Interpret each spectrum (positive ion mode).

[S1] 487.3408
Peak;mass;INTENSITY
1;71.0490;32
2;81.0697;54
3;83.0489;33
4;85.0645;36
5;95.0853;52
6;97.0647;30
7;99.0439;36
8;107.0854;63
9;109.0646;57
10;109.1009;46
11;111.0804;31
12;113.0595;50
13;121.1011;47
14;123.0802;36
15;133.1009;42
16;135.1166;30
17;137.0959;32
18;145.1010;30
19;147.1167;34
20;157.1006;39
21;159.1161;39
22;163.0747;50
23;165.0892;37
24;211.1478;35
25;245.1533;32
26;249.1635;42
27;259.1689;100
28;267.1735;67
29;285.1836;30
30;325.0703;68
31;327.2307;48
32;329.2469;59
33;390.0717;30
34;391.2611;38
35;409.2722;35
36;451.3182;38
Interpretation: C30H47O5+; most likely C30H46O5 as [M+H]+. No structure assigned. Class: Prenol lipids. Observed at 260 s.
Fragment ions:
  451.3182: C30H43O3+ (2 H2O lost)
  409.2722: C27H37O3+ (C3H10O2 lost)
  391.2611: C27H35O2+ (C3H12O3 lost)
  329.2469: C22H33O2+ (C8H14O3 lost)
  327.2307: C22H31O2+ (C8H16O3 lost)
  285.1836: C19H25O2+
  267.1735: C19H23O+
  259.1689: C17H23O2+
  249.1635: C19H21+
  245.1533: C16H21O2+
  211.1478: C16H19+
  163.0747: C10H11O2+
  159.1161: C12H15+
  157.1006: C12H13+
  147.1167: C11H15+
  145.1010: C11H13+
  137.0959: C9H13O+
  135.1166: C10H15+
  133.1009: C10H13+
  123.0802: C8H11O+
  113.0595: C6H9O2+
  111.0804: C7H11O+
  109.1009: C8H13+
  109.0646: C7H9O+
  107.0854: C8H11+
  99.0439: C5H7O2+
  97.0647: C6H9O+
  95.0853: C7H11+
  85.0645: C5H9O+
  83.0489: C5H7O+
  81.0697: C6H9+
  71.0490: C4H7O+
Candidates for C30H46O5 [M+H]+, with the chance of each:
  Poricoic acid G, C=C(C)C1CCC2=C(CCC3(C)C(C(CCC=C(C)C)C(=O)O)C(O)CC23C)C1(C)CCC(=O)O 33%
  Kadcoccilactone R, CC1=CCC(C(C)C2CCC3(C)C4=C(CCC23C)C(C)(CCC(=O)O)C(C(C)(C)O)CC4)OC1=O 4%
  other 63%

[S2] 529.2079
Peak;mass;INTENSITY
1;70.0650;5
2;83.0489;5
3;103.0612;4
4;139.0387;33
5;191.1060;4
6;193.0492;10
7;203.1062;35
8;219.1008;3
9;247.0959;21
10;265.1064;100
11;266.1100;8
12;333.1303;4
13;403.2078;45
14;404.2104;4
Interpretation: The ion is C29H29N4O6+. Class: Carboxylic acids and derivatives. A better scan would help confirm this. Observed at 259 s.
Fragment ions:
  265.1064: C14H17O5+
  247.0959: C14H15O4+
  203.1062: C13H15O2+
  193.0492: C10H9O4+
  139.0387: C7H7O3+
  83.0489: C5H7O+
  70.0650: C4H8N+

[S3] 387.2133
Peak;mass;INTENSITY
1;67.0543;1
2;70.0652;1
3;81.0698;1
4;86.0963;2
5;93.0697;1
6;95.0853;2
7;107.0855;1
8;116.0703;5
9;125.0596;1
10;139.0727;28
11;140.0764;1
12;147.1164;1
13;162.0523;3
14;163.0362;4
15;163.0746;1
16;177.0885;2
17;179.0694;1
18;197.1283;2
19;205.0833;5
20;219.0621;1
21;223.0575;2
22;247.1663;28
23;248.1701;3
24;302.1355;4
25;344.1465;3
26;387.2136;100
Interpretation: C21H32NaO5+; most likely C21H32O5 as [M+Na]+. No structure assigned. Observed at 264 s.
Fragment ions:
  387.2136: precursor
  247.1663: C14H24NaO2+ (C7H8O3 lost)
  223.0575: C9H12NaO5+ (C12H20 lost)
  219.0621: C10H12NaO4+ (C11H20O lost)
  205.0833: C10H14NaO3+ (C11H18O2 lost)
  179.0694: C10H11O3+
  177.0885: C9H14NaO2+
  163.0362: C7H8NaO3+
  147.1164: C11H15+
  139.0727: C6H12NaO2+
  95.0853: C7H11+
  93.0697: C7H9+
  81.0698: C6H9+

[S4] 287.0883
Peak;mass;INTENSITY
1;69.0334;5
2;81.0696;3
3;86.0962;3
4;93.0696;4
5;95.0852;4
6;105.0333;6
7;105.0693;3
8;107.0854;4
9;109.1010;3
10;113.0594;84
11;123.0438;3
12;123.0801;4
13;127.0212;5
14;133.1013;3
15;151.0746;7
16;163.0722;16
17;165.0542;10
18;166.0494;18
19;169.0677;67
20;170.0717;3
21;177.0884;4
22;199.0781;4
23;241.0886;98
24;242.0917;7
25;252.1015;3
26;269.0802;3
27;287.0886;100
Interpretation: Ion formula probably C14H16NaO5+. A better scan would help confirm this. Observed at 261 s.

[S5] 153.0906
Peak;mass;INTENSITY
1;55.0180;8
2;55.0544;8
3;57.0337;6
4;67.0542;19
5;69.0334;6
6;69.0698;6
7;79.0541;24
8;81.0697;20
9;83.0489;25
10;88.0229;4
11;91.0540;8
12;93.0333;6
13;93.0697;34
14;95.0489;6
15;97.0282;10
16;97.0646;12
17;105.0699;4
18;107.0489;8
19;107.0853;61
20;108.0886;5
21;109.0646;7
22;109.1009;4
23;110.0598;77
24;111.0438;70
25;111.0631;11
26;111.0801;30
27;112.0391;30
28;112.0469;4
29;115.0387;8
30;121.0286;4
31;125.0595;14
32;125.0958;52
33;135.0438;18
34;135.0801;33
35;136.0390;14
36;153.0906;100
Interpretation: The ion is C9H13O2+. May be an in-source fragment. Observed at 265 s.
Fragment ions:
  153.0906: precursor
  135.0801: C9H11O+ (H2O lost)
  125.0958: C8H13O+ (CO lost)
  125.0595: C7H9O2+ (C2H4 lost)
  111.0801: C7H11O+ (C2H2O lost)
  111.0438: C6H7O2+ (C3H6 lost)
  109.1009: C8H13+ (CO2 lost)
  109.0646: C7H9O+ (C2H4O lost)
  107.0853: C8H11+ (CH2O2 lost)
  107.0489: C7H7O+ (C2H6O lost)
  105.0699: C8H9+ (CH4O2 lost)
  97.0646: C6H9O+ (C3H4O lost)
  97.0282: C5H5O2+ (C4H8 lost)
  95.0489: C6H7O+ (C3H6O lost)
  93.0697: C7H9+ (C2H4O2 lost)
  93.0333: C6H5O+ (C3H8O lost)
  91.0540: C7H7+ (C2H6O2 lost)
  83.0489: C5H7O+ (C4H6O lost)
  81.0697: C6H9+ (C3H4O2 lost)
  79.0541: C6H7+ (C3H6O2 lost)
  69.0698: C5H9+ (C4H4O2 lost)
  69.0334: C4H5O+ (C5H8O lost)
  67.0542: C5H7+ (C4H6O2 lost)
  57.0337: C3H5O+ (C6H8O lost)
  55.0544: C4H7+ (C5H6O2 lost)
  55.0180: C3H3O+ (C6H10O lost)

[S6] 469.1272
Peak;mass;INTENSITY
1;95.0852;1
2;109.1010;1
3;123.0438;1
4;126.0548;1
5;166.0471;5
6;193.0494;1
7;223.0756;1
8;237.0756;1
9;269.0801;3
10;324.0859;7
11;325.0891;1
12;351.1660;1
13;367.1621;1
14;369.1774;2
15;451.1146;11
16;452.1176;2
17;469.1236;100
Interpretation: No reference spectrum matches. Formula candidates: C20H25N2O9S+ (score 0.30, explains 88%). Small ions: 126.0548 C6H8NO2+, 95.0852 C7H11+. Observed at 263 s.

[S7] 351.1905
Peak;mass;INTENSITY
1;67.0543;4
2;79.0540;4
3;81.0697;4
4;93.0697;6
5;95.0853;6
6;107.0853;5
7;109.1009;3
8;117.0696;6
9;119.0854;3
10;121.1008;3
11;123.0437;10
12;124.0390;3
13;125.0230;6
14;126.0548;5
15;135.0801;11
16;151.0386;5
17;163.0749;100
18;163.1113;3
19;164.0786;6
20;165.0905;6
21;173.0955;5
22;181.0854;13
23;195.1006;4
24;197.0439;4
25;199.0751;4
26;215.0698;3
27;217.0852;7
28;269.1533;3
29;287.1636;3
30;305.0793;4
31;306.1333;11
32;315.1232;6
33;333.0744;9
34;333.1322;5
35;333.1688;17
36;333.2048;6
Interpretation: C18H27N2O5+; most likely C18H26N2O5 as [M+H]+. No structure assigned. A better scan would help confirm this. Observed at 265 s.
Fragment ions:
  306.1333: C16H20NO5+ (C2H7N lost)
  217.0852: C13H13O3+ (C5H14N2O2 lost)
  197.0439: C9H9O5+ (C9H18N2 lost)
  181.0854: C10H13O3+ (C8H14N2O2 lost)
  173.0955: C12H13O+ (C6H14N2O4 lost)
  165.0905: C10H13O2+ (C8H14N2O3 lost)
  163.0749: C10H11O2+ (C8H16N2O3 lost)
  151.0386: C8H7O3+
  135.0801: C9H11O+
  126.0548: C6H8NO2+
  125.0230: C6H5O3+
  123.0437: C7H7O2+
  117.0696: C9H9+
  107.0853: C8H11+
  95.0853: C7H11+
  93.0697: C7H9+
  81.0697: C6H9+
Candidates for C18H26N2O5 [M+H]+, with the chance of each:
  COCC(=O)Nc1ccc(C(O)C2COCC(=O)N2CC(C)C)cc1 13%
  COCC(=O)Nc1ccc(C2OCC(=O)N(CC(C)C)C2CO)cc1 6%
  COc1cccc(CNC(=O)CC2CCC(NC(C)=O)C(CO)O2)c1 3%
  other 78%

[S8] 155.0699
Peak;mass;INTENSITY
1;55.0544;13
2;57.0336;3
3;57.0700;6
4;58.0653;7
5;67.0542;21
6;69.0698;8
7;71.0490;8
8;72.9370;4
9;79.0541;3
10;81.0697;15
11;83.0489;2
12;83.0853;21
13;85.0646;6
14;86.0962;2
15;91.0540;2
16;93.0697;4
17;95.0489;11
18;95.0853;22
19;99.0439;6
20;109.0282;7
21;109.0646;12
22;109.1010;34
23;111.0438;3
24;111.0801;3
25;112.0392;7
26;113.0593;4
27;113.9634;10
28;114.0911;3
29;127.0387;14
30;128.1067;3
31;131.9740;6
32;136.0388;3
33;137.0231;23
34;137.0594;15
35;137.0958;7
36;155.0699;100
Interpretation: The ion is C8H11O3+. Observed at 263 s.
Fragment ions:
  155.0699: precursor
  137.0594: C8H9O2+ (H2O lost)
  127.0387: C6H7O3+ (C2H4 lost)
  113.0593: C6H9O2+ (C2H2O lost)
  111.0801: C7H11O+ (CO2 lost)
  111.0438: C6H7O2+ (C2H4O lost)
  109.0646: C7H9O+ (CH2O2 lost)
  109.0282: C6H5O2+ (C2H6O lost)
  99.0439: C5H7O2+ (C3H4O lost)
  95.0489: C6H7O+ (C2H4O2 lost)
  93.0697: C7H9+ (CH2O3 lost)
  91.0540: C7H7+ (CH2O2 + H2O lost)
  85.0646: C5H9O+ (C3H2O2 lost)
  83.0853: C6H11+ (C2O3 lost)
  83.0489: C5H7O+ (C3H4O2 lost)
  81.0697: C6H9+ (C2H2O3 lost)
  79.0541: C6H7+ (C2H4O3 lost)
  71.0490: C4H7O+ (C4H4O2 lost)
  69.0698: C5H9+ (C3H2O3 lost)
  67.0542: C5H7+ (C3H4O3 lost)
  57.0700: C4H9+ (C4H2O3 lost)
  57.0336: C3H5O+ (C5H6O2 lost)
  55.0544: C4H7+ (C4H4O3 lost)

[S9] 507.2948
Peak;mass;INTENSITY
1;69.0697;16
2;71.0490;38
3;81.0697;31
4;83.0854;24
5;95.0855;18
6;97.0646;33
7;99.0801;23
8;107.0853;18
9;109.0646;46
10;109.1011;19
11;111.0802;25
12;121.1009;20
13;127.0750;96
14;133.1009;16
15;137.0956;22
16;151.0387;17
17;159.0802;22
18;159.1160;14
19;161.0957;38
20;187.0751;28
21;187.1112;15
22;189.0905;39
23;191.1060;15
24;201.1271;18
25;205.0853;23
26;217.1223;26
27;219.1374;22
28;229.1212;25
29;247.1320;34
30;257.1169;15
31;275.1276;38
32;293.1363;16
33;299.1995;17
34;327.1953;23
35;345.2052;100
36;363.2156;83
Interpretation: Ion formula probably C28H43O8+. Observed at 259 s.
Fragment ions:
  363.2156: C21H31O5+ (C7H12O3 lost)
  345.2052: C21H29O4+ (C7H14O4 lost)
  327.1953: C21H27O3+ (C7H16O5 lost)
  299.1995: C20H27O2+
  275.1276: C16H19O4+
  257.1169: C16H17O3+
  247.1320: C15H19O3+
  229.1212: C15H17O2+
  219.1374: C14H19O2+
  217.1223: C14H17O2+
  205.0853: C12H13O3+
  201.1271: C14H17O+
  191.1060: C12H15O2+
  189.0905: C12H13O2+
  187.1112: C13H15O+
  187.0751: C12H11O2+
  161.0957: C11H13O+
  159.1160: C12H15+
  159.0802: C11H11O+
  151.0387: C8H7O3+
  137.0956: C9H13O+
  133.1009: C10H13+
  127.0750: C7H11O2+
  111.0802: C7H11O+
  109.1011: C8H13+
  109.0646: C7H9O+
  107.0853: C8H11+
  99.0801: C6H11O+
  97.0646: C6H9O+
  95.0855: C7H11+
  83.0854: C6H11+
  81.0697: C6H9+
  71.0490: C4H7O+
  69.0697: C5H9+

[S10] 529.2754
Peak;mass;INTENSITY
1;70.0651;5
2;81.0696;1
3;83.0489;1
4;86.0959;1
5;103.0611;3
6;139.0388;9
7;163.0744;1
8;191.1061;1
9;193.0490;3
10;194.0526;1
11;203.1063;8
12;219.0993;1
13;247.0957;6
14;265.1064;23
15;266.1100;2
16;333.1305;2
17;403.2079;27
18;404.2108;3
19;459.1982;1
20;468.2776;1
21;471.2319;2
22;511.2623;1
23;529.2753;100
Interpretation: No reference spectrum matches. No confident formula. Small ions: 139.0388 C7H7O3+, 70.0651 C4H8N+. Observed at 260 s.

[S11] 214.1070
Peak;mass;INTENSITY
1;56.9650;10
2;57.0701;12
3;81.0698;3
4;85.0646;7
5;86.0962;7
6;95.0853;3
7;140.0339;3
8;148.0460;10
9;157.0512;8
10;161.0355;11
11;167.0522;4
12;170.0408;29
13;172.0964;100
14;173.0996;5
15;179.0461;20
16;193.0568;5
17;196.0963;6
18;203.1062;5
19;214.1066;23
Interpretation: C10H16NO4+; most likely C10H15NO4 as [M+H]+. No structure assigned. Observed at 259 s.
Fragment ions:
  214.1066: precursor
  196.0963: C10H14NO3+ (H2O lost)
  172.0964: C8H14NO3+ (C2H2O lost)
  86.0962: C5H12N+ (C5H4O4 lost)
  85.0646: C5H9O+ (C5H7NO3 lost)
  57.0701: C4H9+ (C6H7NO4 lost)

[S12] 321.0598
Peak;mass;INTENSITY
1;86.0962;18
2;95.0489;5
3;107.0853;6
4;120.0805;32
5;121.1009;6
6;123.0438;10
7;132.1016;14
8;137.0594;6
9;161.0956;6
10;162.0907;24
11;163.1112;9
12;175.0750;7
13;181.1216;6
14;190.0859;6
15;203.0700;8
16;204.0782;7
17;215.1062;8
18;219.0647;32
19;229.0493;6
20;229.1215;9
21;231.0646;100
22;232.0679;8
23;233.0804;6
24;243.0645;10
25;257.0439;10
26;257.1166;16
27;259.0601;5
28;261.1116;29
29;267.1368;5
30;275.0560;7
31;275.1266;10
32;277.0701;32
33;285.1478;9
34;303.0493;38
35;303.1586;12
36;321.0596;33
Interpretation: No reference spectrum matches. No confident formula. Neutral losses: H2O to 303.0493, CO2 to 277.0701. Small ions: 137.0594 C8H9O2+, 123.0438 C7H7O2+, 120.0805 C8H10N+, 107.0853 C8H11+, 95.0489 C6H7O+, 86.0962 C5H12N+. Observed at 260 s.

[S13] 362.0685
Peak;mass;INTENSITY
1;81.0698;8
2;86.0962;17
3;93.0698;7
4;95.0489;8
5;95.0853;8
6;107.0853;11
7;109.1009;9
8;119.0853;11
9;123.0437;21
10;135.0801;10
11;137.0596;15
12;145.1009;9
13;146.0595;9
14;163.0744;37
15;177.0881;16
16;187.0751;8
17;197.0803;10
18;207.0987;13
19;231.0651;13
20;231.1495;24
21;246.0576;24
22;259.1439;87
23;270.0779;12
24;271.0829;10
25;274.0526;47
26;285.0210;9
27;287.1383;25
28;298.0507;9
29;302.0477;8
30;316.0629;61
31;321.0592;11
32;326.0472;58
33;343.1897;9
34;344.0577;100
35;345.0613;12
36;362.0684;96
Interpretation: C17H16NO6S+; most likely C17H15NO6S as [M+H]+. No structure assigned. A better scan would help confirm this. Observed at 263 s.
Fragment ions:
  362.0684: precursor
  344.0577: C17H14NO5S+ (H2O lost)
  326.0472: C17H12NO4S+ (2 H2O lost)
  316.0629: C16H14NO4S+ (CH2O2 lost)
  302.0477: C15H12NO4S+ (C2H4O2 lost)
  285.0210: C15H9O4S+ (C2H7NO2 lost)
  274.0526: C14H12NO3S+ (C3H4O3 lost)
  246.0576: C13H12NO2S+ (C4H4O4 lost)
  231.0651: C13H11O4+ (C4H5NO2S lost)
  187.0751: C12H11O2+ (C5H5NO4S lost)
  163.0744: C10H11O2+ (C7H5NO4S lost)
  146.0595: C9H8NO+
  145.1009: C11H13+
  137.0596: C8H9O2+
  135.0801: C9H11O+
  123.0437: C7H7O2+
  119.0853: C9H11+
  107.0853: C8H11+
  95.0853: C7H11+
  95.0489: C6H7O+
  93.0698: C7H9+
  81.0698: C6H9+

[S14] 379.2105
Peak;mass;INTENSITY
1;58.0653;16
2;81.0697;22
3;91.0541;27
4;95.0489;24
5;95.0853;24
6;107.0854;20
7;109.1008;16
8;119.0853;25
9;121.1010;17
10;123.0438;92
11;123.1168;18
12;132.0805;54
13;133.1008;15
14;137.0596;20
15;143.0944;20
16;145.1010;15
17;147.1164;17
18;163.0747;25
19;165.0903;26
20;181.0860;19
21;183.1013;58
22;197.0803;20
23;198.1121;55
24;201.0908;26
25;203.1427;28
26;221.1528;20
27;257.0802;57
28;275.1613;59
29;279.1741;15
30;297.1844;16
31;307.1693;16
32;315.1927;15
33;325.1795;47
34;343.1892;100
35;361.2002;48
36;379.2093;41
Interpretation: C21H31O6+; most likely C21H30O6 as [M+H]+. No structure assigned. Observed at 259 s.
Fragment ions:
  379.2093: precursor
  361.2002: C21H29O5+ (H2O lost)
  343.1892: C21H27O4+ (2 H2O lost)
  325.1795: C21H25O3+ (3 H2O lost)
  307.1693: C21H23O2+ (H8O4 lost)
  297.1844: C20H25O2+ (CH6O4 lost)
  279.1741: C20H23O+ (CH8O5 lost)
  221.1528: C14H21O2+ (C7H10O4 lost)
  203.1427: C14H19O+ (C7H12O5 lost)
  201.0908: C13H13O2+ (C8H18O4 lost)
  197.0803: C10H13O4+ (C11H18O2 lost)
  183.1013: C10H15O3+ (C11H16O3 lost)
  181.0860: C10H13O3+ (C11H18O3 lost)
  165.0903: C10H13O2+
  163.0747: C10H11O2+
  147.1164: C11H15+
  145.1010: C11H13+
  137.0596: C8H9O2+
  133.1008: C10H13+
  123.1168: C9H15+
  123.0438: C7H7O2+
  119.0853: C9H11+
  109.1008: C8H13+
  107.0854: C8H11+
  95.0853: C7H11+
  95.0489: C6H7O+
  91.0541: C7H7+
  81.0697: C6H9+
Candidates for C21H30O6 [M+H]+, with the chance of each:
  Bicycloalternarene E, CC(=CCCC1(C)OC2=C(CC1O)C(=O)C(O)CC2)CCC=C(C)C(=O)O 16%
  Bicycloalternarene F, CC(=CCCC1(C)OC2=C(CC1O)C(=O)CCC2O)CCC=C(C)C(=O)O 14%
  Bicycloalternarene C, CC(=CCCC(C)(O)C1CC2=C(O1)C(O)CCC2=O)CCC=C(C)C(=O)O 9%
  Bicycloalternarene D, CC(=CCCC(C)(O)C1CC2=C(CCC(O)C2=O)O1)CCC=C(C)C(=O)O 5%
  Tricycloalterfurene F, CC(=CC1CC2(C)OC3=C(CC2O1)C(=O)C(O)CC3)CCCC(C)C(=O)O 3%
  other 53%

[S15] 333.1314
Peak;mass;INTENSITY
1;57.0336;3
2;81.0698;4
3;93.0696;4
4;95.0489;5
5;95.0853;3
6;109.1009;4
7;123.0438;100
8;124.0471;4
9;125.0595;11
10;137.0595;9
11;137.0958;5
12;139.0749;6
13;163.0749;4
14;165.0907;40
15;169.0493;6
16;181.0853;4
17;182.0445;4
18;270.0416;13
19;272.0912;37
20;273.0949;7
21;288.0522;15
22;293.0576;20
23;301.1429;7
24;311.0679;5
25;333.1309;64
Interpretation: Ion formula probably C18H21O6+. A better scan would help confirm this. Observed at 259 s.
Fragment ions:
  333.1309: precursor
  181.0853: C10H13O3+ (C8H8O3 lost)
  169.0493: C8H9O4+ (C10H12O2 lost)
  165.0907: C10H13O2+ (C8H8O4 lost)
  163.0749: C10H11O2+ (C8H10O4 lost)
  139.0749: C8H11O2+ (C10H10O4 lost)
  137.0958: C9H13O+ (C9H8O5 lost)
  137.0595: C8H9O2+ (C10H12O4 lost)
  125.0595: C7H9O2+
  123.0438: C7H7O2+
  95.0489: C6H7O+

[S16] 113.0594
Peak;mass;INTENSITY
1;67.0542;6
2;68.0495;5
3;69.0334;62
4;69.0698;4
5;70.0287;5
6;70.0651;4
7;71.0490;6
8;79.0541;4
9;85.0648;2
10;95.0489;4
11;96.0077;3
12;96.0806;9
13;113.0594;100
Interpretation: [M+H-H2O]+ of C6H10O3; best candidate, uncertain: (Hydroxyethyl)methacrylate, C=C(C)C(=O)OCCO. Observed at 261 s.
Fragment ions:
  113.0594: precursor
  95.0489: C6H7O+ (H2O lost)
  71.0490: C4H7O+ (C2H2O lost)
  69.0698: C5H9+ (CO2 lost)
  69.0334: C4H5O+ (C2H4O lost)
  67.0542: C5H7+ (CH2O2 lost)
Candidates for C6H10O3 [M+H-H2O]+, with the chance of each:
  (Hydroxyethyl)methacrylate, C=C(C)C(=O)OCCO 67%
  other 33%

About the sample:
Organism: Alternaria
Acquired on: Q Exactive
Preparation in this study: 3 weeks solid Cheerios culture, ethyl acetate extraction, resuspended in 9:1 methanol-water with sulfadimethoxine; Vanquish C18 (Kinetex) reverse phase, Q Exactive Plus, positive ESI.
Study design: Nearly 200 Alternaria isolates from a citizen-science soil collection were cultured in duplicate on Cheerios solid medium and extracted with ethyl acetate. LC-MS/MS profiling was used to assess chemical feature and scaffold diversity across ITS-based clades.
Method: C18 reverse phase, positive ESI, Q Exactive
Time: 3 weeks
Material: fungal culture extract
Extract: ethyl acetate
Dataset: Chemical and Genetic Fungal Diversity
